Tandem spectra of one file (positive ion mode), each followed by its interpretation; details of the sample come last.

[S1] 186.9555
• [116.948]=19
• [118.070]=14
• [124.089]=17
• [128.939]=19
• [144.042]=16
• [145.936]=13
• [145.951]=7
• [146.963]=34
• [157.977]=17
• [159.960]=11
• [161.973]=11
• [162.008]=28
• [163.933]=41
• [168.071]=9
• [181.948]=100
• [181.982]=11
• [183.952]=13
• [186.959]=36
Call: Reads as inorganic or metal-containing ion. This scan alone may not settle the call. Estimated probability 0.78. Observed at 0.8 min.

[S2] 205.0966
• [97.061]=7
• [132.081]=4 = C9H10N+ (piece *Cc1c[nH]c2ccccc12)
• [143.078]=5
• [146.060]=12 = C9H8NO+ (loss of C2H5NO)
• [147.066]=5
• [159.090]=8 = C10H11N2+ tryptophan immonium
• [160.051]=6
• [163.935]=6
• [176.968]=11
• [185.961]=5
• [188.040]=8
• [188.071]=100 = C11H10NO2+ (loss of NH3)
• [189.075]=16
• [205.098]=11 = precursor
Call: [M+H]+ of C11H12N2O2, probably Tryptophan, NC(Cc1c[nH]c2ccccc12)C(=O)O. Class: Indoles and derivatives. Estimated probability 0.80. Observed at 0.8 min.
Possible structures for C11H12N2O2 [M+H]+ (probability): 80% Tryptophan, NC(Cc1c[nH]c2ccccc12)C(=O)O; 20% none of these

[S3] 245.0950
• [116.070]=15 = C5H10NO2+ (loss of C5H7NOS)
• [125.065]=24
• [159.886]=12
• [180.016]=11
• [181.060]=11 = C8H9N2O3+ (loss of C2H8S)
• [181.097]=100 = C9H13N2O2+ (loss of CH4OS)
• [245.093]=83 = precursor
Call: Ion C10H17N2O3S+, likely [M+H]+ of C10H16N2O3S; structure open. This scan alone may not settle the call. Estimated probability 0.78. Observed at 0.8 min.

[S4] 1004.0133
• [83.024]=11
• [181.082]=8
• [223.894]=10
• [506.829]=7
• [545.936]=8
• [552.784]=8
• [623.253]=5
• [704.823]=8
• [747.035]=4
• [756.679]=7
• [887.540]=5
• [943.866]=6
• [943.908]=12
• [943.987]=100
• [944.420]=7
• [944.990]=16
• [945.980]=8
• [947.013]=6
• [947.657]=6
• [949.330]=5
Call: Mass differences fit C2H4O2 to 943.987. Small ions: 83.024 C3H3N2O+. Observed at 0.8 min.

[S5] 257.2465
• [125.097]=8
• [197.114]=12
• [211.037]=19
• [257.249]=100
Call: Tentative composition C16H33O2+. Observed at 0.9 min.

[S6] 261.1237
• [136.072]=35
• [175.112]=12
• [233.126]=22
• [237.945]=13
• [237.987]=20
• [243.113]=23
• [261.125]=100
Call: Tentative composition C14H17N2O3+. This scan alone may not settle the call. Observed at 1.0 min.

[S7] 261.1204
• [107.047]=8 = C7H7O+ (loss of C7H10N2O2)
• [120.082]=11 = C8H10N+ (loss of C6H7NO3)
• [136.077]=14 = C8H10NO+ (loss of C6H7NO2)
• [202.041]=12
• [214.927]=4
• [244.063]=12
• [245.092]=13 = C13H13N2O3+ (loss of CH4)
• [259.258]=9
• [261.124]=100 = precursor
Call: Tentative composition C14H17N2O3+. This scan alone may not settle the call. Estimated probability 0.80. Observed at 1.1 min.
Possible structures for C14H16N2O3 [M+H]+ (probability): 24% cyclo(tyrosyl-prolyl), O=C1NC(Cc2ccc(O)cc2)C(=O)N2CCCC12; 76% none of these

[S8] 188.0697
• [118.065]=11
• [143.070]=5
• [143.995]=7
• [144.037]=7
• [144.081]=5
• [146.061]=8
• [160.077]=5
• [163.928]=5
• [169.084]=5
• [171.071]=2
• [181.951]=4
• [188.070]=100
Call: Composition C11H10NO2+; not identified further. Observed at 1.3 min.

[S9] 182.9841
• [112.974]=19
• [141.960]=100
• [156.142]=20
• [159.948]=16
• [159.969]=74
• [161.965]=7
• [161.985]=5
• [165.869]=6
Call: Reads as inorganic or metal-containing ion. This scan alone may not settle the call. Estimated probability 0.78. Observed at 1.3 min.

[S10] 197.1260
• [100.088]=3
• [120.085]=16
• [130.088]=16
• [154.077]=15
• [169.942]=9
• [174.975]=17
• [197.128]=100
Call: Tentative composition C10H17N2O2+. This scan alone may not settle the call. Observed at 1.7 min.

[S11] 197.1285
• [98.014]=12
• [103.054]=13 = C8H7+ (loss of C2H10N2O2)
• [120.089]=12
• [129.100]=7
• [130.084]=7 = C6H12NO2+ (loss of C4H5N)
• [133.055]=12
• [169.136]=6
• [174.976]=7
• [181.019]=7
• [197.128]=100 = precursor
Call: Composition C10H17N2O2+; not identified further. This scan alone may not settle the call. Estimated probability 0.90. Observed at 1.7 min.
Possible structures for C10H16N2O2 [M+H]+ (probability): 13% N-(2-oxoazepan-3-yl)but-2-enamide, CC=CC(=O)NC1CCCCNC1=O; 87% none of these

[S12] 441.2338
• [121.039]=7 = C6H5N2O+
• [169.095]=12 = C8H13N2O2+
• [169.133]=45 = C9H17N2O+
• [170.132]=27
• [197.132]=20 = C15H17+
• [209.091]=12 = C10H13N2O3+
• [227.106]=9 = C15H15O2+
• [231.091]=15
• [247.049]=6
• [326.170]=34 = C15H24N3O5+ (loss of C5H9NO2)
• [327.168]=5
• [328.188]=10
• [341.230]=5
• [341.253]=6 = C17H33N4O3+ (loss of C3O4)
• [363.261]=5
• [363.306]=4
• [382.283]=8
• [439.121]=8
• [441.233]=100 = precursor
Call: Ion C20H33N4O7+, likely [M+H]+ of C20H32N4O7; structure open. This scan alone may not settle the call. Estimated probability 0.87. Observed at 1.8 min.

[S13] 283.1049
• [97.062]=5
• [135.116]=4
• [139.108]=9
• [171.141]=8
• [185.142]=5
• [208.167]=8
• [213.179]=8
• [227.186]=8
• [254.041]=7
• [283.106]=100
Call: Composition C14H16N2NaO3+; not identified further. Another ion of the same compound would help confirm this. Observed at 1.9 min.

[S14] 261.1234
• [91.054]=2 = C7H7+ (loss of C7H10N2O3)
• [98.059]=3 = C5H8NO+ (loss of C9H9NO2)
• [107.048]=4 = C7H7O+ (loss of C7H10N2O2)
• [114.053]=2 = C5H8NO2+ (loss of C9H9NO)
• [136.044]=2
• [136.075]=17 = C8H10NO+ (loss of C6H7NO2)
• [137.077]=4
• [147.046]=2
• [153.065]=3 = C7H9N2O2+ (loss of C7H8O)
• [155.082]=2 = C7H11N2O2+ (loss of C7H6O)
• [156.077]=2
• [169.085]=2 = C9H13O3+ (loss of C5H4N2)
• [189.102]=1 = C11H13N2O+ (loss of C3H4O2)
• [219.114]=3 = C12H15N2O2+ (loss of C2H2O)
• [226.142]=1
• [233.132]=4
• [233.842]=1
• [234.131]=2
• [235.997]=2
• [261.125]=100 = precursor
Call: Tentatively cyclo(tyrosyl-prolyl), O=C1NC(Cc2ccc(O)cc2)C(=O)N2CCCC12 or a related isomer (C14H16N2O3, [M+H]+). Class: Carboxylic acids and derivatives. Estimated probability 0.60. Observed at 2.0 min.
Possible structures for C14H16N2O3 [M+H]+ (probability): 39% cyclo(tyrosyl-prolyl), O=C1NC(Cc2ccc(O)cc2)C(=O)N2CCCC12; 61% none of these

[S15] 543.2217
• [182.905]=5
• [219.107]=8
• [221.088]=4
• [234.102]=5
• [247.928]=5
• [256.143]=4
• [283.103]=100
• [284.098]=28 = C13H15N3NaO3+
• [287.066]=4
• [301.113]=6
• [301.194]=6
• [363.092]=11
• [433.954]=7
• [451.954]=6
• [498.481]=6
• [541.337]=6
Call: Composition C28H32N4NaO6+; not identified further. This scan alone may not settle the call. Estimated probability 0.96. Observed at 2.0 min.

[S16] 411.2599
• [127.985]=7
• [213.124]=100 = C10H17N2O3+ (loss of C10H18N2O2)
• [214.004]=8
• [214.128]=21
• [273.102]=16
• [296.181]=20
• [298.194]=11
• [349.013]=9
• [349.057]=9
• [375.087]=12
• [409.236]=12
• [411.260]=23 = precursor
Call: [M+H]+ of C20H34N4O5; probably CC(C)C(N)C(=O)NC(C(=O)N1CCCC1C(=O)N1CCCC1C(=O)O)C(C)C or a near isomer. Class: Polypeptides. This scan alone may not settle the call. Estimated probability 0.72. Observed at 2.1 min.
Possible structures for C20H34N4O5 [M+H]+ (probability): 72% CC(C)C(N)C(=O)NC(C(=O)N1CCCC1C(=O)N1CCCC1C(=O)O)C(C)C; 28% none of these

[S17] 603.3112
• [169.128]=7
• [197.127]=19 = C10H17N2O2+
• [227.109]=6
• [228.112]=6 = C13H14N3O+
• [233.111]=4
• [244.080]=4
• [244.127]=81 = C10H18N3O4+
• [245.134]=5
• [261.128]=6
• [264.937]=4
• [289.110]=5
• [339.221]=4 = C13H31N4O6+
• [355.102]=4 = C17H15N4O5+
• [360.130]=5 = C16H18N5O5+
• [360.187]=8
• [391.161]=4 = C18H23N4O6+
• [407.186]=7
• [408.190]=5
• [457.239]=4
• [483.235]=4
• [601.318]=4
• [603.313]=100 = precursor
Call: Ion C29H43N6O8+, likely [M+H]+ of C29H42N6O8; structure open. Estimated probability 0.75. Observed at 2.2 min.
Possible structures for C29H42N6O8 [M+H]+ (probability): 38% CC(C)C(N)C(=O)N1CCCC1C(=O)NC(Cc1ccc(O)cc1)C(=O)N1CCCC1C(=O)NC(CCC(N)=O)C(=O)O; 6% CC(C)C(NC(=O)C1CCCN1)C(=O)NC(Cc1ccc(O)cc1)C(=O)NC(CCC(N)=O)C(=O)N1CCCC1C(=O)O (in silico); 56% none of these

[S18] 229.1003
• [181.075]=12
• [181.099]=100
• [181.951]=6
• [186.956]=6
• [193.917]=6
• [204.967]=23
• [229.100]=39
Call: Composition C10H17N2O2S+; not identified further. This scan alone may not settle the call. Observed at 2.3 min.

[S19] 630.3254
• [211.137]=4
• [212.149]=4 = C9H18N5O+
• [222.121]=7
• [240.133]=5 = C11H18N3O3+
• [244.128]=87
• [245.133]=26
• [268.155]=4
• [304.169]=5
• [387.200]=11
• [388.199]=5
• [391.207]=15
• [627.376]=4
• [628.391]=4
• [630.325]=100 = precursor
Call: Ion C30H44N7O8+, likely [M+H]+ of C30H43N7O8; structure open. Class: Polypeptides. This scan alone may not settle the call. Estimated probability 0.91. Observed at 2.4 min.
Possible structures for C30H43N7O8 [M+H]+ (probability): 21% NCCCCC(NC(=O)C1CCC(=O)N1)C(=O)NC(Cc1ccccc1)C(=O)N1CCCC1C(=O)NC(CCC(N)=O)C(=O)O (in silico); 79% none of these

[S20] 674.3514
• [115.034]=4
• [227.102]=6
• [233.100]=8
• [233.128]=12 = C13H17N2O2+
• [235.132]=6 = C14H19O3+
• [244.092]=6
• [244.128]=100
• [245.132]=16
• [246.130]=5
• [261.126]=9 = C19H17O+
• [268.165]=8 = C13H22N3O3+
• [296.851]=4
• [360.198]=8
• [403.229]=5
• [415.210]=4
• [491.902]=6
• [504.247]=34
• [505.246]=11
• [506.246]=5
• [656.352]=7
• [674.349]=36 = precursor
Call: Tentative composition C32H48N7O9+. Estimated probability 0.58. Observed at 2.4 min.
Possible structures for C32H47N7O9 [M+H]+ (probability): 20% CC(N)C(=O)NC(C(=O)N1CCCC1C(=O)NC(Cc1ccc(O)cc1)C(=O)N1CCCC1C(=O)NC(CCC(N)=O)C(=O)O)C(C)C; 80% none of these

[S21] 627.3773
• [120.077]=7 = C3H10N3O2+
• [147.065]=9
• [197.127]=11 = C10H17N2O2+
• [217.118]=10
• [228.173]=6 = C16H22N+
• [240.130]=9 = C6H18N5O5+
• [244.085]=9
• [244.130]=100
• [245.126]=6
• [258.175]=5
• [263.121]=5 = C10H19N2O6+
• [269.183]=9
• [283.152]=6
• [284.195]=6 = C14H26N3O3+
• [318.168]=7
• [339.937]=6
• [369.184]=6
• [370.200]=6 = C17H28N3O6+
• [387.208]=6
• [391.187]=8 = C20H27N2O6+
• [411.246]=5
• [627.371]=54 = precursor
Call: Tentative composition C29H51N6O9+. This scan alone may not settle the call. Estimated probability 0.63. Observed at 2.4 min.
Possible structures for C29H50N6O9 [M+H]+ (probability): 11% CCC(C)C(NC(=O)C1CCCN1C(=O)C(N)C(C)C)C(=O)NC(C(=O)N1CCCC1C(=O)NC(C(=O)O)C(C)O)C(C)O; 89% none of these

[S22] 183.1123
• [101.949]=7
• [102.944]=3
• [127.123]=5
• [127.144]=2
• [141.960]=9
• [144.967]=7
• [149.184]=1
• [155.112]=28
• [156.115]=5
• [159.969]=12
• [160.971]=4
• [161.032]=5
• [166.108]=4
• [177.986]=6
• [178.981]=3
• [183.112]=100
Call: Composition C9H15N2O2+; not identified further. This scan alone may not settle the call. Observed at 2.4 min.

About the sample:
Source: Staphylococcus aureus
Mass spectrometer: maXis
Extract: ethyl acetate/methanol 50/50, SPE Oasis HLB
Material: bacterial isolate extract
Clinical group: atopic dermatitis
Dataset: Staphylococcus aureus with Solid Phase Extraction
Keywords: metabolomics, LC-MS
Accession: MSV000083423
